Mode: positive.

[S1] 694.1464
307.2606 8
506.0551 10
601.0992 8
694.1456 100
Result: Best ion formula, uncertain: C36H31N3O6P3+. This scan alone may not settle the call. RT 8.8 min.

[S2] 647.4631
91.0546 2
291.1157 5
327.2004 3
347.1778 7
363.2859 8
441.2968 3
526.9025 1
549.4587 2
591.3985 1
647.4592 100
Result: Best ion formula, uncertain: C42H64O3P+. The call may need more than this one scan. (p = 0.61). RT 7.3 min.
Fragment ions: 91.0546 C7H7+; 591.3985 C38H56O3P+; 647.4592 C42H64O3P+ precursor

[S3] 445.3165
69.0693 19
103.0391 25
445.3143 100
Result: Ion C22H46NaO7+, likely [M+Na]+ of C22H46O7; structure open. Another ion of the same compound would help confirm this. (p = 0.79). RT 9.5 min.
Fragment ions: 69.0693 C5H9+; 103.0391 C4H7O3+; 445.3143 C22H46NaO7+ precursor

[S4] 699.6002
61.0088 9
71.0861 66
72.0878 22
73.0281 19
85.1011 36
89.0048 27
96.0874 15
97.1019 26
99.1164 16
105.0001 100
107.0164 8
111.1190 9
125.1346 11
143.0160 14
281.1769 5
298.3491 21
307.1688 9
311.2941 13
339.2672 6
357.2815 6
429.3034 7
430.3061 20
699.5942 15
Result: Small ions: 99.1164 C7H15+, 97.1019 C7H13+, 85.1011 C6H13+, 73.0281 C3H5O2+, 71.0861 C5H11+. RT 10.5 min.

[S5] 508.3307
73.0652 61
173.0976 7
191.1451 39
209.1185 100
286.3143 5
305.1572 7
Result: Ion formula C28H46NO7+; adduct and structure open. This scan alone may not settle the call. RT 9.0 min.

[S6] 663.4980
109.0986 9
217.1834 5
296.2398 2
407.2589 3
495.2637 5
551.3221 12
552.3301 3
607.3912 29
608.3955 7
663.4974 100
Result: Best ion formula, uncertain: C41H68NaO5+. Another ion of the same compound would help confirm this. RT 6.7 min.

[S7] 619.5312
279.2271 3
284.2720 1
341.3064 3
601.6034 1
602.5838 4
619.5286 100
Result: Best ion formula, uncertain: C37H72NaO5+. Another ion of the same compound would help confirm this. RT 7.1 min.

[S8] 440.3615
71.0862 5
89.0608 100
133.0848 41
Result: Ion formula C22H50NO7+; adduct and structure open. This scan alone may not settle the call. RT 7.8 min.

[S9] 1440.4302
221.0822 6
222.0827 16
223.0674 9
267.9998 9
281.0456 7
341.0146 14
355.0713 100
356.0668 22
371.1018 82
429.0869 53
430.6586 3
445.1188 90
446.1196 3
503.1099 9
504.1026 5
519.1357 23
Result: Likely siloxane background ion. (p = 0.95). RT 7.5 min.

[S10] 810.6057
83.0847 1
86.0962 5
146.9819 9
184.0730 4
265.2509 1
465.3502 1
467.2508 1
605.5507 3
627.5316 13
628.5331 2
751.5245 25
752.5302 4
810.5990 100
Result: Ion formula C44H86NNaO8P+; adduct and structure open. This scan alone may not settle the call. (p = 0.92). RT 6.8 min.
Fragment ions: 86.0962 C5H12N+; 146.9819 C2H5NaO4P+; 751.5245 C41H77NaO8P+; 810.5990 C44H86NNaO8P+ precursor

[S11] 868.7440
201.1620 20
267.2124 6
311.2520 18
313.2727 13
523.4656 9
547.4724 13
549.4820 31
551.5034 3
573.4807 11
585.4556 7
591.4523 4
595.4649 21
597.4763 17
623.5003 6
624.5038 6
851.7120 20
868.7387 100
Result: Ion formula C55H98NO6+; adduct and structure open. RT 7.7 min.

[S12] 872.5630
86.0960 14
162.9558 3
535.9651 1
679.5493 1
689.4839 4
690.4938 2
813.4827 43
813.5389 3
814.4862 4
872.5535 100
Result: Mass differences fit C3H9N to 813.4827. Small ions: 86.0960 C5H12N+. Commonly read as 86.0960 (leucine or isoleucine immonium), though other structures fit. RT 6.4 min.

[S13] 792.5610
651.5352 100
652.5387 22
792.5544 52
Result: Best ion formula, uncertain: C45H79NO8P+. Likely class: Glycerophospholipids. (p = 0.89). RT 6.5 min.
Fragment ions: 651.5352 C43H71O4+; 792.5544 C45H79NO8P+ precursor

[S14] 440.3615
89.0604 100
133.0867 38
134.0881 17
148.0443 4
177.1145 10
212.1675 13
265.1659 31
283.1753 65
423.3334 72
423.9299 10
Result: Tentatively CCCCCCCCCCOCCOCCOCCOCCOCCOCCO or a related isomer (C22H46O7, [M+NH4]+). Likely class: Organooxygen compounds. (p = 0.50). RT 8.4 min.
Candidates for C22H46O7 [M+NH4]+, with the chance of each: CCCCCCCCCCOCCOCCOCCOCCOCCOCCO: 42%; CCCCCCCCC(C)OCCOCCOCCOCCOCCOCCO (in silico): 5%; CCCCCC(CCC)COCCOCCOCCOCCOCCOCCO: 5%; not listed: 48%
Fragment ions: 89.0604 C4H9O2+; 133.0867 C6H13O3+; 177.1145 C11H15NO+•; 283.1753 C12H27O7+; 423.3334 C22H47O7+

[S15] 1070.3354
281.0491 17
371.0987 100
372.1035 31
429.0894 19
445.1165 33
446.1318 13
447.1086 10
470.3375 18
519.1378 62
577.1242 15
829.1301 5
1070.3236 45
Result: Likely siloxane background ion. This scan alone may not settle the call. (p = 0.93). RT 7.1 min.

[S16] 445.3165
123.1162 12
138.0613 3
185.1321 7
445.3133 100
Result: Ion C22H46NaO7+, likely [M+Na]+ of C22H46O7; structure open. Likely class: Organooxygen compounds. Another ion of the same compound would help confirm this. (p = 0.83). RT 10.9 min.
Fragment ions: 123.1162 C9H15+; 185.1321 C14H17+; 445.3133 C22H46NaO7+ precursor

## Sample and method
MS platform: 6560 Q-TOF LC/MS
Study design: Untargeted LC-HRMS lipidomics platform applied to zebrafish liver tissue.
Run type: pooled QC
Dataset: Lipidomics of zebrafish liver tissues
